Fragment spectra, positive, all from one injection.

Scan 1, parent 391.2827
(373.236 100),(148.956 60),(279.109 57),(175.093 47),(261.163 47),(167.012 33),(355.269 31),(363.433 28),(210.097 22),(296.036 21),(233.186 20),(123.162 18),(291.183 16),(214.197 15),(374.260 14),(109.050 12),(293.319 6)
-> Tentative composition C24H39O4+. A better scan would help confirm this. Much of the strong signal is not assigned to this ion. It comes off at 3904 s.

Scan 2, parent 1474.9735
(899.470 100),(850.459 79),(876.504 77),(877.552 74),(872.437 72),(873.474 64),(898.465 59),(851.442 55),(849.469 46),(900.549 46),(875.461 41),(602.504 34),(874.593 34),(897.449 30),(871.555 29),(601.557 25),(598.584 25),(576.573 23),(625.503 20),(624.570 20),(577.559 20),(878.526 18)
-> Tentative composition C81H144NaO17P2+. What was isolated is the M+1 isotope of that ion. It comes off at 3905 s.

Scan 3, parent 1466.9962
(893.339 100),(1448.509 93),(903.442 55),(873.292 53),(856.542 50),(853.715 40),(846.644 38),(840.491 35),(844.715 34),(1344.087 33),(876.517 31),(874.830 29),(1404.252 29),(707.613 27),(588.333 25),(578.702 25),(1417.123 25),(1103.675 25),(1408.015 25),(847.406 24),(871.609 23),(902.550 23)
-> Tentative composition C81H144NO17P2+. What was isolated is the M+2 isotope of that ion. It comes off at 3906 s.

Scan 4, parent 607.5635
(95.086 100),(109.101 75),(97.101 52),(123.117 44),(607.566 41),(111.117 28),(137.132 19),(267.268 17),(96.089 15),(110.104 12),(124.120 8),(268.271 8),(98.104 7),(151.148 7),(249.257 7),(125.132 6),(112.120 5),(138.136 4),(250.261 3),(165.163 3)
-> The ion is C39H75O4+. It comes off at 3906 s.
Peak assignments: m/z 607.566 precursor; m/z 267.268 C18H35O+; m/z 249.257 C18H33+; m/z 151.148 C11H19+; m/z 137.132 C10H17+; m/z 125.132 C9H17+; m/z 123.117 C9H15+; m/z 111.117 C8H15+; m/z 109.101 C8H13+; m/z 97.101 C7H13+; m/z 95.086 C7H11+

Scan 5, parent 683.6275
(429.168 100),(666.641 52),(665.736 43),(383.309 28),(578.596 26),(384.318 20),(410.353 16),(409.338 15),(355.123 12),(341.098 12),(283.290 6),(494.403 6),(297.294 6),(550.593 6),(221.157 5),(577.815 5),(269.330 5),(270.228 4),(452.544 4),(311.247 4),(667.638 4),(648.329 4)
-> Tentative composition C41H83N2O5+. Another ion of the same compound would help confirm this. Much of the strong signal is not assigned to this ion. It comes off at 3909 s.

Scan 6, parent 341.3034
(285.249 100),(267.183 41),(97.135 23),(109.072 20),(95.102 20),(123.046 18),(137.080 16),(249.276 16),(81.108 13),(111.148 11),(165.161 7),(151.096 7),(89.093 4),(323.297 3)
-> Tentative composition C21H41O3+. A better scan would help confirm this. Much of the strong signal is not assigned to this ion. It comes off at 3911 s.

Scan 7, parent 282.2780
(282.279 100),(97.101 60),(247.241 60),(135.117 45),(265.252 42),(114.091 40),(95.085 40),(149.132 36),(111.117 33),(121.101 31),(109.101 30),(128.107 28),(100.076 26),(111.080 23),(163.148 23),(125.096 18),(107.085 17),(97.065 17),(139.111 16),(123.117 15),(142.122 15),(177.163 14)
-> A weak lead: FA 18:1 amide, C18H35NO, [M+H]+. It comes off at 3913 s.
Peak assignments: m/z 282.279 precursor; m/z 265.252 C18H33O+ (loss of NH3); m/z 247.241 C18H31+ (loss of H2O + NH3); m/z 149.132 C11H17+; m/z 142.122 C8H16NO+; m/z 139.111 C9H15O+; m/z 135.117 C10H15+; m/z 128.107 C7H14NO+; m/z 125.096 C8H13O+; m/z 123.117 C9H15+; m/z 121.101 C9H13+; m/z 114.091 C6H12NO+; m/z 111.117 C8H15+; m/z 111.080 C7H11O+; m/z 109.101 C8H13+; m/z 107.085 C8H11+; m/z 100.076 C5H10NO+; m/z 97.101 C7H13+; m/z 97.065 C6H9O+; m/z 95.085 C7H11+

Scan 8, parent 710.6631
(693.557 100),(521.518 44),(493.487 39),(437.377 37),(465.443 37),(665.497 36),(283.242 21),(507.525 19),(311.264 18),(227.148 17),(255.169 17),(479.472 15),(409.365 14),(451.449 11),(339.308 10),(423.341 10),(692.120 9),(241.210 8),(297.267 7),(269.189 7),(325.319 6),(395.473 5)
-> Tentative composition C44H88NO5+. Much of the strong signal is not assigned to this ion. It comes off at 3919 s.

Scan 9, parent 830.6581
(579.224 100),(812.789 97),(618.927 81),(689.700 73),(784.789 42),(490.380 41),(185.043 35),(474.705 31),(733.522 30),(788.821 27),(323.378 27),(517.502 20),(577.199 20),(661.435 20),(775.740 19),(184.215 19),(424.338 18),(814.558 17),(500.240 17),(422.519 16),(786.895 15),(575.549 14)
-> The ion is C47H93NO8P+. A better scan would help confirm this. It comes off at 3921 s.

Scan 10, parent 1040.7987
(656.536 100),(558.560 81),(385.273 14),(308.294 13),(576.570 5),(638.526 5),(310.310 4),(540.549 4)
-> Tentative composition C63H111NO8P+. It comes off at 3926 s.
Peak assignments: m/z 656.536 C38H75NO5P+; m/z 638.526 C38H73NO4P+; m/z 576.570 C38H74NO2+; m/z 385.273 C25H37O3+; m/z 310.310 C20H40NO+; m/z 308.294 C20H38NO+

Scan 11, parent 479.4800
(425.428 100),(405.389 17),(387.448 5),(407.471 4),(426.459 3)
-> The ion is C32H63O2+. A better scan would help confirm this. Much of the strong signal is not assigned to this ion. It comes off at 3929 s.

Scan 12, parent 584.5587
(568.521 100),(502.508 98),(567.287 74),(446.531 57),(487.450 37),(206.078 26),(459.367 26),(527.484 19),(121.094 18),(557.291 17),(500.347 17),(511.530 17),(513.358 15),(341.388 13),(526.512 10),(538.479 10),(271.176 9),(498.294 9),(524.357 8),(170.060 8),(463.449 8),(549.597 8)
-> Tentative composition C36H74NO4+. It comes off at 3930 s.

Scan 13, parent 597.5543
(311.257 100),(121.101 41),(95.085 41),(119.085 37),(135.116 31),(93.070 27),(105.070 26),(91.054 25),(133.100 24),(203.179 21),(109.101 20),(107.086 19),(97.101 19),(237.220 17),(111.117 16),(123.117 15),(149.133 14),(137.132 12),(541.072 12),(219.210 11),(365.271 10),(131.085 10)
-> Formula candidates: C36H73N2O4+, score 0.75. Assuming C36H73N2O4+: assigned ions: 311.257 C19H35O3+, 237.220 C16H29O+, 219.210 C16H27+, 203.179 C15H23+, 149.133 C11H17+, 137.132 C10H17+, 135.116 C10H15+, 133.100 C10H13+, 131.085 C10H11+, 123.117 C9H15+, 121.101 C9H13+, 119.085 C9H11+, 111.117 C8H15+, 109.101 C8H13+, 107.086 C8H11+, 105.070 C8H9+, 97.101 C7H13+, 95.085 C7H11+, 93.070 C7H9+, 91.054 C7H7+. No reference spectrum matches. It comes off at 3930 s.

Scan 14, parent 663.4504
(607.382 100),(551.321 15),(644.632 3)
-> Tentative composition C42H64O4P+. Much of the strong signal is not assigned to this ion. It comes off at 3932 s.

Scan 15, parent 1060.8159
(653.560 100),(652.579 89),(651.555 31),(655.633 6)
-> Tentative composition C63H113NO9P+. What was isolated is the M+2 isotope of that ion. It comes off at 3935 s.

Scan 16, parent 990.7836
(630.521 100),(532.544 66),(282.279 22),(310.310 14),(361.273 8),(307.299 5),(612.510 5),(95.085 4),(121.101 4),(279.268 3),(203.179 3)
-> Tentative composition C59H109NO8P+. It comes off at 3936 s.
Peak assignments: m/z 630.521 C36H73NO5P+; m/z 612.510 C36H71NO4P+; m/z 361.273 C23H37O3+; m/z 310.310 C20H40NO+; m/z 307.299 C21H39O+; m/z 282.279 C18H36NO+

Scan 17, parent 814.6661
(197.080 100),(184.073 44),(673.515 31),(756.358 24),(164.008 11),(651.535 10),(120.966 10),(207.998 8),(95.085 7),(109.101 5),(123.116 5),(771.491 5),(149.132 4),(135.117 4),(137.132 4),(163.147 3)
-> By mass alone: 109.101 C8H13+, 95.085 C7H11+. No formula scored well. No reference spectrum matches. It comes off at 3937 s.

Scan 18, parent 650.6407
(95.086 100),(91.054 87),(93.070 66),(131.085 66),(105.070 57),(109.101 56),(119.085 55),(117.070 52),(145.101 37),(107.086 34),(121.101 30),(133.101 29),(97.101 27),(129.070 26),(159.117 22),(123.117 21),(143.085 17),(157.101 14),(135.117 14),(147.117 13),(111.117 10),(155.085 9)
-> Tentative composition C42H84NO3+. Another ion of the same compound would help confirm this. It comes off at 3942 s.
Peak assignments: m/z 159.117 C12H15+; m/z 157.101 C12H13+; m/z 147.117 C11H15+; m/z 145.101 C11H13+; m/z 143.085 C11H11+; m/z 135.117 C10H15+; m/z 133.101 C10H13+; m/z 131.085 C10H11+; m/z 129.070 C10H9+; m/z 123.117 C9H15+; m/z 121.101 C9H13+; m/z 119.085 C9H11+; m/z 117.070 C9H9+; m/z 111.117 C8H15+; m/z 109.101 C8H13+; m/z 107.086 C8H11+; m/z 105.070 C8H9+; m/z 97.101 C7H13+; m/z 95.086 C7H11+; m/z 93.070 C7H9+; m/z 91.054 C7H7+

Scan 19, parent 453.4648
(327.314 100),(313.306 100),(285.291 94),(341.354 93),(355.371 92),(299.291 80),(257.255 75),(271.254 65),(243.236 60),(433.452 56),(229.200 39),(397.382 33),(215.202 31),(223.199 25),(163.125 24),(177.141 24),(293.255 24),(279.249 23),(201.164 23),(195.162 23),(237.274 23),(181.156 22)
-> Tentative composition C30H61O2+. Much of the strong signal is not assigned to this ion. It comes off at 3946 s.

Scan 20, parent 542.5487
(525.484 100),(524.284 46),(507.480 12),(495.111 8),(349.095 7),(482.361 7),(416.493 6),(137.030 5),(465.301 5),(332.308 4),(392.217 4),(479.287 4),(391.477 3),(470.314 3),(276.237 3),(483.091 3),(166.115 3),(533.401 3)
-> Tentative composition C34H72NO3+. A better scan would help confirm this. Much of the strong signal is not assigned to this ion. It comes off at 3946 s.

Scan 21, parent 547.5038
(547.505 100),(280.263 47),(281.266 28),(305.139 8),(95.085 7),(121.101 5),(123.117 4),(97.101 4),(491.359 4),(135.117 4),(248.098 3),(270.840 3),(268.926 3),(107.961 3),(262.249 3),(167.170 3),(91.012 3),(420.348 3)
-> Tentative composition C34H68NaO3+. Another ion of the same compound would help confirm this. It comes off at 3946 s.

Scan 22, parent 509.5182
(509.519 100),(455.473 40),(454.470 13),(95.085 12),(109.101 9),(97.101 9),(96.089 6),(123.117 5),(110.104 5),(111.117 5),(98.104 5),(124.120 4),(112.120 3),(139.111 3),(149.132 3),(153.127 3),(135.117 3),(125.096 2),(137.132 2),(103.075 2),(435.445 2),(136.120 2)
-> By mass alone: 149.132 C11H17+, 139.111 C9H15O+, 137.132 C10H17+, 135.117 C10H15+, 125.096 C8H13O+, 123.117 C9H15+, 111.117 C8H15+, 109.101 C8H13+, 103.075 C5H11O2+, 97.101 C7H13+, 95.085 C7H11+. No formula scored well. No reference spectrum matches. It comes off at 3949 s.

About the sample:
Organism: Mus musculus
Mass spectrometer: LTQ Orbitrap Velos
Preparation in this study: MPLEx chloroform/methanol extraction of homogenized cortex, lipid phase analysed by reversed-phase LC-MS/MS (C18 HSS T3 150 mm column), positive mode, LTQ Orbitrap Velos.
Treatment: wild-type West Nile virus
Method: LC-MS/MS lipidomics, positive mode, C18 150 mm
Strain: C57BL/6J
Extract: MPLEx chloroform/methanol, lipid phase
Time: 1 days
Material: brain cortex
Title: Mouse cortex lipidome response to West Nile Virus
